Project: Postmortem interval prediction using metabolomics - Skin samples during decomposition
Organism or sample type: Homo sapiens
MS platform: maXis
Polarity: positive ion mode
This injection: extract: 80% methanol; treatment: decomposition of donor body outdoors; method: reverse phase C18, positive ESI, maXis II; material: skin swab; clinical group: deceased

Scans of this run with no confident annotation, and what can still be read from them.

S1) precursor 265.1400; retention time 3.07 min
103.056 [2] [C8H7+ loss of C7H14O4]
173.059 [4]
190.039 [2]
191.110 [2]
203.067 [2]
205.087 [15] [C12H13O3+ loss of C3H8O]
206.081 [2]
209.119 [3] [C12H17O3+ loss of C3H4O]
217.086 [2] [C13H13O3+ loss of C2H8O]
223.097 [2] [C12H15O4+ loss of C3H6]
235.057 [2]
235.105 [2]
247.080 [1]
265.141 [100] [precursor]
ID: Tentative composition C15H21O4+. A better scan would help confirm this.

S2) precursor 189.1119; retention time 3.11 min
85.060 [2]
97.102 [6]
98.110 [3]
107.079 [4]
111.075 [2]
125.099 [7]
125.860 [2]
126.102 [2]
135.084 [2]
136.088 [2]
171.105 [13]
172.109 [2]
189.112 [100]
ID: Ion formula C9H17O4+; adduct and structure open. A better scan would help confirm this.

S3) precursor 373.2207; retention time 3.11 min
107.082 [3]
109.103 [8] [C8H13+]
119.086 [4] [C9H11+]
133.095 [2]
135.115 [7] [C10H15+]
144.073 [2]
149.060 [2]
175.149 [10] [C13H19+ loss of C6H14O7]
176.143 [3]
193.158 [16] [C13H21O+ loss of C6H12O6]
209.151 [3]
211.124 [8]
211.168 [100] [C13H23O2+ loss of C6H10O5]
212.170 [14]
ID: [M+H]+ of C19H32O7; a weak lead is CC1=C(CCC(C)OC2OC(CO)C(O)C(O)C2O)C(C)(C)CC(=O)C1 or something close to it. Likely class: Fatty Acyls.
Chance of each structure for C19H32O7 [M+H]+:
CC1=C(CCC(C)OC2OC(CO)C(O)C(O)C2O)C(C)(C)CC(=O)C1 0.53
none of these 0.47

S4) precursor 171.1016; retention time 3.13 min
91.057 [15]
97.101 [35] [C7H13+ loss of C2H2O3]
98.107 [15]
101.026 [17]
107.085 [7] [C8H11+ loss of CH2O2 + H2O]
110.023 [21]
111.074 [14]
125.070 [21]
125.098 [100] [C8H13O+ loss of CH2O2]
129.989 [19]
135.082 [15]
153.093 [6] [C9H13O2+ loss of H2O]
169.071 [14]
171.099 [47]
ID: Ion C9H15O3+, likely [M+H]+ of C9H14O3; structure open.
Chance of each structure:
Azelaic acid, O=C(O)CCCCCCCC(=O)O as [M+H-H2O]+ 0.10
2,6-dimethyl-4-oxocyclohexane-1-carboxylic acid, CC1CC(=O)CC(C)C1C(=O)O as [M+H]+ 0.04
none of these 0.86

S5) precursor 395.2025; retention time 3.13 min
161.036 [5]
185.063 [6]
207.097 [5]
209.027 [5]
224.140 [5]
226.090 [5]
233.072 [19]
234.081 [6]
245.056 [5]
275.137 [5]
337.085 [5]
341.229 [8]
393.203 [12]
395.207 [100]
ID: Ion formula C19H32NaO7+; adduct and structure open. This ion alone may not settle the call.

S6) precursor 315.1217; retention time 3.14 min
105.032 [4] [C7H5O+ benzoyl]
107.049 [53] [C7H7O+ (*C(=O)c1ccccc1)]
121.069 [2]
133.066 [11] [C9H9O+ loss of C9H10O4]
146.076 [2]
147.078 [4]
149.060 [100] [C9H9O2+ (*CCOC(=O)c1ccccc1)]
150.061 [9]
159.078 [3]
161.092 [6]
173.085 [2]
187.110 [22] [C13H15O+ loss of C5H4O4]
281.149 [20]
299.122 [2]
ID: [M+H]+ of C18H18O5, probably Diethylene glycol dibenzoate, O=C(OCCOCCOC(=O)c1ccccc1)c1ccccc1. Likely class: Benzene and substituted derivatives.
Chance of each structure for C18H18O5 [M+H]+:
Diethylene glycol dibenzoate, O=C(OCCOCCOC(=O)c1ccccc1)c1ccccc1 0.87
none of these 0.13

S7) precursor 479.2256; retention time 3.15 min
107.049 [80] [C7H7O+]
108.051 [12]
133.063 [10]
147.083 [6]
161.094 [8]
187.111 [35] [C13H15O+]
188.115 [7]
269.100 [10] [C13H17O6+]
281.152 [100] [C19H21O2+ loss of C6H14O7]
282.156 [24]
299.164 [39] [C19H23O3+ loss of C6H12O6]
305.152 [10]
317.172 [23] [C19H25O4+ loss of C6H10O5]
318.176 [6]
ID: [M+H]+ of C25H34O9; a weak lead is OCC1OC(OC(CCc2ccc(O)cc2)CC(O)CCc2ccc(O)cc2)C(O)C(O)C1O or something close to it. Likely class: Diarylheptanoids.
Chance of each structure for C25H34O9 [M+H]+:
OCC1OC(OC(CCc2ccc(O)cc2)CC(O)CCc2ccc(O)cc2)C(O)C(O)C1O 0.32
OCC1OC(OC(CCc2ccc(O)cc2)C(O)CCCc2ccc(O)cc2)C(O)C(O)C1O 0.04
none of these 0.64

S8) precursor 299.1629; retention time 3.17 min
107.051 [100] [C7H7O+ loss of C12H16O2]
108.053 [6]
121.064 [8] [C8H9O+ loss of C11H14O2]
133.074 [10]
151.081 [7]
159.065 [9]
175.108 [8]
187.111 [21] [C13H15O+ loss of C6H8O2]
213.097 [6]
235.149 [7] [C18H19+ loss of CH2O2 + H2O]
249.094 [9]
279.155 [19]
280.141 [7]
297.135 [10]
ID: Tentative composition C19H23O3+.

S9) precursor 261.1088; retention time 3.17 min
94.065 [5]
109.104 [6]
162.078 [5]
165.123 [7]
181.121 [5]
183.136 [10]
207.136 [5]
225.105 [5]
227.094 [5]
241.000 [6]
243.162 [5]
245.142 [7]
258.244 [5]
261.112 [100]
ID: Ion formula C13H18NaO4+; adduct and structure open. This ion alone may not settle the call.

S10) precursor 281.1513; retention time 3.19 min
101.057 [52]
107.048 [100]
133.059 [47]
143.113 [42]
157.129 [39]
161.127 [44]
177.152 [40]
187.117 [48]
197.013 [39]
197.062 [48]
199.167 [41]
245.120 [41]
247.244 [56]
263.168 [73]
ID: Formula: undetermined. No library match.

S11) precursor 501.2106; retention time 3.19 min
181.051 [10] [C9H9O4+]
255.126 [12] [C13H19O5+]
261.111 [28]
265.072 [10] [C13H13O6+]
291.100 [12] [C17H16NaO3+]
313.090 [11]
331.017 [13]
336.147 [14]
337.105 [99] [C18H18NaO5+ loss of C7H16O4]
338.110 [58]
339.111 [10]
439.161 [11]
499.184 [47]
501.215 [100] [precursor]
ID: Tentative composition C25H34NaO9+. This ion alone may not settle the call.

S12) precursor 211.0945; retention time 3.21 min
99.029 [6]
100.045 [9]
100.084 [7]
105.034 [47] [C7H5O+ benzoyl]
106.040 [11]
124.080 [7]
140.110 [6]
149.058 [100] [C9H9O2+ (*CCOC(=O)c1ccccc1)]
149.138 [11]
150.066 [15]
160.982 [8]
193.123 [19]
194.083 [8]
211.095 [96] [precursor]
ID: [M+H]+ of C11H14O4, probably 2-(2-Hydroxyethoxy)ethyl benzoate, O=C(OCCOCCO)c1ccccc1. Likely class: Benzene and substituted derivatives. A better scan would help confirm this.
Chance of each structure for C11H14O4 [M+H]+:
2-(2-Hydroxyethoxy)ethyl benzoate, O=C(OCCOCCO)c1ccccc1 0.77
none of these 0.23

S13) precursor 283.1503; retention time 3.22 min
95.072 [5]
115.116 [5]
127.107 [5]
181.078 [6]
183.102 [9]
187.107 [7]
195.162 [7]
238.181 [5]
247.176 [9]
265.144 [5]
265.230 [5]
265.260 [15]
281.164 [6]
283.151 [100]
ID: Tentative composition C15H23O5+. A better scan would help confirm this.

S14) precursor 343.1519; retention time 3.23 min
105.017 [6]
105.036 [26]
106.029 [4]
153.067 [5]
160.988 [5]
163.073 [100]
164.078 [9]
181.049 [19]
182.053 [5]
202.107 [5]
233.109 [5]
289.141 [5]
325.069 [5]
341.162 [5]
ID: Tentative composition C20H23O5+. Some main peaks are unassigned, so the spectrum may be mixed.

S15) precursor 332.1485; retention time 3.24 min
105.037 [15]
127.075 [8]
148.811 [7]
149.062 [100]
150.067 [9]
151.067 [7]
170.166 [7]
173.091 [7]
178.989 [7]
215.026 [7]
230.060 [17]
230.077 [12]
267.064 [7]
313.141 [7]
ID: Tentative composition C18H22NO5+. Some main peaks are unassigned, so the spectrum may be mixed.
